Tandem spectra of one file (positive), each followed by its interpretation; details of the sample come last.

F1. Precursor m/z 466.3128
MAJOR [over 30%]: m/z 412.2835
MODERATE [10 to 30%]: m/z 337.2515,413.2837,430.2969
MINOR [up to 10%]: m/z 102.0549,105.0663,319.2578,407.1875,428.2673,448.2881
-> Likely formula C26H43NO6 ([M+H]+, ion C26H44NO6+). Likely class: Steroids and steroid derivatives. Confidence 0.86. Retention time: 8.0 min.
Assigned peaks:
m/z 412.2835 C26H38NO3+ loss of 3 H2O
m/z 337.2515 C24H33O+

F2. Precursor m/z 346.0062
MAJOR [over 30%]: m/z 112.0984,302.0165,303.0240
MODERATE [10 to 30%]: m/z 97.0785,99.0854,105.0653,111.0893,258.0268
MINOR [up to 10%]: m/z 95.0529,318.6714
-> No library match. Formula: undetermined. Mass differences fit CO2 to 302.0165. Retention time: 8.0 min.

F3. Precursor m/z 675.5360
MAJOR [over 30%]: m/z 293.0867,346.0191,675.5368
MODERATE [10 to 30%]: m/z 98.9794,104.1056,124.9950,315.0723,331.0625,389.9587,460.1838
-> Tentative composition C37H76N2O6P+. This scan alone may not settle the call. Retention time: 8.0 min.

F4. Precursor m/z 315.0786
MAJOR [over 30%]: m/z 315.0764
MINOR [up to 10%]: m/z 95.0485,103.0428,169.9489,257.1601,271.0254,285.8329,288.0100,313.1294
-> Composition C10H16N2NaO8+; not identified further. This ion alone may not settle the call. Retention time: 8.1 min.

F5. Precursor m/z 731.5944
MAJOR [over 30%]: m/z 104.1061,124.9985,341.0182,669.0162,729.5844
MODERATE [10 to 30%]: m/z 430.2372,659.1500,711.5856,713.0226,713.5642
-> Tentative composition C41H84N2O6P+. This scan alone may not settle the call. Retention time: 8.2 min.

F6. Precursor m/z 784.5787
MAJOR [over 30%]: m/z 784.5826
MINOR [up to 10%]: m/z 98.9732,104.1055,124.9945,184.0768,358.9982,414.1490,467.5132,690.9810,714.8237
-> Tentative composition C44H83NO8P+. Retention time: 8.3 min.

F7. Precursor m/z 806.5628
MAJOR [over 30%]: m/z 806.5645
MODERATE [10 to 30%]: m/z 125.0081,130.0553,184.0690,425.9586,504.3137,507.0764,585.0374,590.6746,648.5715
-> Tentative composition C44H82NNaO8P+. This ion alone may not settle the call. Retention time: 8.3 min.

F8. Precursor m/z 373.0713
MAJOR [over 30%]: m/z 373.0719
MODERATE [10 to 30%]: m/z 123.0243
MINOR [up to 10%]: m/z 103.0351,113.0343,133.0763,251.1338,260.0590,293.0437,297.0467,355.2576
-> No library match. Formula: undetermined. Retention time: 8.4 min.

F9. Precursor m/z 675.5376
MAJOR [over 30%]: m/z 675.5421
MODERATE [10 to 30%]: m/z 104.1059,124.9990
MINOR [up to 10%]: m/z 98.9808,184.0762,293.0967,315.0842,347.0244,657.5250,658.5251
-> Likely formula C37H75N2O6P ([M+H]+, ion C37H76N2O6P+). Retention time: 8.6 min.

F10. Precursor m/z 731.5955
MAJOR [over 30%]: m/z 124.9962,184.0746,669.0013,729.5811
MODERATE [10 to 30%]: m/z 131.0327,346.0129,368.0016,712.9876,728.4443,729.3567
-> Tentative composition C41H84N2O6P+. This scan alone may not settle the call. Retention time: 8.6 min.

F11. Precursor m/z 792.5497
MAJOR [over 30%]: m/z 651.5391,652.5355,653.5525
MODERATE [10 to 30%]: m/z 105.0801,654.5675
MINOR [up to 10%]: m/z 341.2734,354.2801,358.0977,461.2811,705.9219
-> Tentative composition C45H79NO8P+. Retention time: 8.6 min.

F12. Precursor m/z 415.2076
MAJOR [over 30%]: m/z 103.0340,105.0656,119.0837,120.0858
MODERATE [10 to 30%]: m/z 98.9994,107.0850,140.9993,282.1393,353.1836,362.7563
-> Tentative composition C24H31O6+. Much of the strong signal is not assigned to this ion. Retention time: 8.8 min.

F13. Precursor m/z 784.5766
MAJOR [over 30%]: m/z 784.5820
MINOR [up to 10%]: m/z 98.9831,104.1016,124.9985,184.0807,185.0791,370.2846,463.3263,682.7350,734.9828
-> Likely formula C44H82NO8P ([M+H]+, ion C44H83NO8P+). Likely class: Glycerophospholipids. Confidence 0.92. Retention time: 8.8 min.
Assigned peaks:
m/z 784.5820 C44H83NO8P+ precursor
m/z 185.0791 C9H13O4+
m/z 124.9985 C2H6O4P+
m/z 98.9831 H4O4P+

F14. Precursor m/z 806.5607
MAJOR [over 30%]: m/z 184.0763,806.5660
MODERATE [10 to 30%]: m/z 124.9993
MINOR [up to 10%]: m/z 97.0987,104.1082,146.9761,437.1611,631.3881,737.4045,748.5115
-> Composition C44H82NNaO8P+; not identified further. This ion alone may not settle the call. Retention time: 8.8 min.

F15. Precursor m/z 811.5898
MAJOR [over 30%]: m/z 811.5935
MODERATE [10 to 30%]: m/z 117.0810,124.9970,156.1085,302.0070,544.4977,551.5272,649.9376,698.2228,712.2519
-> Tentative composition C45H84N2O8P+. Retention time: 9.0 min.

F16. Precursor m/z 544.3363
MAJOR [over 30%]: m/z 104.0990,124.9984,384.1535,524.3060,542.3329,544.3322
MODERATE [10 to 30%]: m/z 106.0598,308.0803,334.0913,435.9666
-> Tentative composition C28H51NO7P+. Much of the strong signal is not assigned to this ion. Retention time: 9.1 min.

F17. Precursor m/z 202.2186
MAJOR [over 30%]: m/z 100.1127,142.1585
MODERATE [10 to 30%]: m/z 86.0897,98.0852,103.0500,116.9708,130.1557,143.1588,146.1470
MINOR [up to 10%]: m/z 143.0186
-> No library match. Formula: undetermined. Fragments with one fitting formula: 100.1127 C6H14N+. Retention time: 9.3 min.

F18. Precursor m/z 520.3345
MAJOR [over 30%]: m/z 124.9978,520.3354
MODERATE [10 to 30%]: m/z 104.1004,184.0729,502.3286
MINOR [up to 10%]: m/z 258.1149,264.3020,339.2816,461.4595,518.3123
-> Likely formula C26H50NO7P ([M+H]+, ion C26H51NO7P+). Retention time: 9.3 min.

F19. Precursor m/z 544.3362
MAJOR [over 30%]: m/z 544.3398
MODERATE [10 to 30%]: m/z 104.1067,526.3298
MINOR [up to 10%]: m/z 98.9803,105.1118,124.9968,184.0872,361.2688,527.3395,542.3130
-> Tentative composition C28H51NO7P+. Likely class: Glycerophospholipids. Confidence 0.68. Retention time: 9.3 min.
Assigned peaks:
m/z 544.3398 C28H51NO7P+ precursor
m/z 526.3298 C28H49NO6P+ loss of H2O
m/z 104.1067 C5H14NO+

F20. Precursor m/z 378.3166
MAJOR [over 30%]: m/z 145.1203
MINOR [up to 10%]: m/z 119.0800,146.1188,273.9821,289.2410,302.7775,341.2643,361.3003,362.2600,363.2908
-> Tentative composition C20H44NO5+. This scan alone may not settle the call. Much of the strong signal is not assigned to this ion. Retention time: 9.5 min.

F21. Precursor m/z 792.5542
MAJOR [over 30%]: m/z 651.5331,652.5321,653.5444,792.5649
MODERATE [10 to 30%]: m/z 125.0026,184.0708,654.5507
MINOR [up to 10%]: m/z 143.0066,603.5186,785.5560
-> Tentative composition C45H79NO8P+. Likely class: Glycerophospholipids. This scan alone may not settle the call. Confidence 0.76. Retention time: 9.6 min.
Assigned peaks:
m/z 653.5444 C43H73O4+
m/z 651.5331 C43H71O4+
m/z 184.0708 C9H12O4+•

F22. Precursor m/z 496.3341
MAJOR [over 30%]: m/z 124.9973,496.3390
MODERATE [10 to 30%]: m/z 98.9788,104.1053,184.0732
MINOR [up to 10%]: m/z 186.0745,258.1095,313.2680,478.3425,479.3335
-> Composition C24H51NO7P+; not identified further. This scan alone may not settle the call. Retention time: 9.6 min.

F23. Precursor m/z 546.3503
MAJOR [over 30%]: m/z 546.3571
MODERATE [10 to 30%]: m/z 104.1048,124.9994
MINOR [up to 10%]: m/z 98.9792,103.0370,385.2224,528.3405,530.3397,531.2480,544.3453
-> Tentative composition C28H53NO7P+. This scan alone may not settle the call. Retention time: 9.7 min.

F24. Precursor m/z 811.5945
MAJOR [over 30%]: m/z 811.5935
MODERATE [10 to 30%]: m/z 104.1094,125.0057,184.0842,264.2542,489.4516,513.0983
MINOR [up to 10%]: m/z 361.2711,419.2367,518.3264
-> Tentative composition C46H85NO8P+. The selected precursor is its M+1 isotope peak. Retention time: 9.7 min.

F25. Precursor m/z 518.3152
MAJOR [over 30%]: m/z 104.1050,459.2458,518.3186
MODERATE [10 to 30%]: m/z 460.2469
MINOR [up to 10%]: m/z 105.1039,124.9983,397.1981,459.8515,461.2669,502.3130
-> Tentatively the lipid LPC 16:0 (C24H50NO7P, [M+Na]+). This scan alone may not settle the call. Confidence 0.50. Retention time: 9.7 min.
Assigned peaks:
m/z 518.3186 C24H50NNaO7P+ precursor
m/z 459.2458 C21H41NaO7P+ loss of C3H9N

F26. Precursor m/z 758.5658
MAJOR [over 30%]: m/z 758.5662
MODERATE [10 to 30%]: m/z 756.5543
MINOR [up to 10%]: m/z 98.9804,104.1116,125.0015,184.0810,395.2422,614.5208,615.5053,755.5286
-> Tentative composition C42H81NO8P+. Retention time: 9.8 min.

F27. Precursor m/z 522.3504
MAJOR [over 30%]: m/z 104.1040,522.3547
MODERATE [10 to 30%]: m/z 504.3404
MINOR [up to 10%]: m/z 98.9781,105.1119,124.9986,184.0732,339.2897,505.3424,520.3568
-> Composition C26H53NO7P+; not identified further. Retention time: 9.9 min.

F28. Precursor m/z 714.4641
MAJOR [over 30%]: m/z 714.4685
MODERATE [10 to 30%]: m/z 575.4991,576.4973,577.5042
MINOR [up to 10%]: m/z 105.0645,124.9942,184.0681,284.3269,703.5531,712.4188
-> Tentative composition C38H69NO9P+. Likely class: Glycerophospholipids. Confidence 0.75. Retention time: 10.1 min.
Assigned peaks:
m/z 714.4685 C38H69NO9P+ precursor
m/z 576.4973 C36H66NO4+
m/z 575.4991 C37H67O4+

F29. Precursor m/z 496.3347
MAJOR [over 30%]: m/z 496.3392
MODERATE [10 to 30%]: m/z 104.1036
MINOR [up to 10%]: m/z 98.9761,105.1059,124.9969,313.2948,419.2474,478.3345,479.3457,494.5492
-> Tentative composition C24H51NO7P+. This scan alone may not settle the call. Retention time: 10.1 min.

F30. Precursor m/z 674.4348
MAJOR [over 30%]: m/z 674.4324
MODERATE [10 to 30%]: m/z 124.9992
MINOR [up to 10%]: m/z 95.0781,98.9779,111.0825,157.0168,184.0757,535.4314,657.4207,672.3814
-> Tentative composition C35H65NO9P+. Retention time: 10.1 min.

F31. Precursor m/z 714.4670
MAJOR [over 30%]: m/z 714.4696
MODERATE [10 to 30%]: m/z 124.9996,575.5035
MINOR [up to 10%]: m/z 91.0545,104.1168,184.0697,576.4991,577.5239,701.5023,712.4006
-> Tentative composition C38H69NO9P+. Confidence 0.58. Retention time: 10.2 min.
Assigned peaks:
m/z 714.4696 C38H69NO9P+ precursor
m/z 576.4991 C36H66NO4+
m/z 575.5035 C37H67O4+
m/z 124.9996 C2H6O4P+
m/z 91.0545 C7H7+

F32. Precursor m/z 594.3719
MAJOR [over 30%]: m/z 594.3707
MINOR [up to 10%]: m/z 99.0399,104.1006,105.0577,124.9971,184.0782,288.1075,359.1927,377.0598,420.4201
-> Tentative composition C29H57NO9P+. Retention time: 10.2 min.

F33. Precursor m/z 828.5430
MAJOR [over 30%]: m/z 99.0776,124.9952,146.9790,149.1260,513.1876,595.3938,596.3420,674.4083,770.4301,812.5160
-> Composition C46H80NNaO8P+; not identified further. This ion alone may not settle the call. Retention time: 10.4 min.

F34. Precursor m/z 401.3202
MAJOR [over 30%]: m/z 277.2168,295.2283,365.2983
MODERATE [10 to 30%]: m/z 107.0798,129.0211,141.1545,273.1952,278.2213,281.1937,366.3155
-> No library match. Formula: undetermined. Mass differences fit 2 H2O to 365.2983. Fragments with one fitting formula: 107.0798 C3H11N2O2+. Retention time: 10.5 min.

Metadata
Organism: Homo sapiens
Mass spectrometer: micrOTOF-Q II
Study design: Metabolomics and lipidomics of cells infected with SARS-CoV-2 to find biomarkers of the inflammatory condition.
This injection: method: HPLC-MS, micrOTOF-Q II
Title: Study on the metabolomics and lipidomics approach of cells infected by SARS-CoV-2 virus (Brazil)
Repository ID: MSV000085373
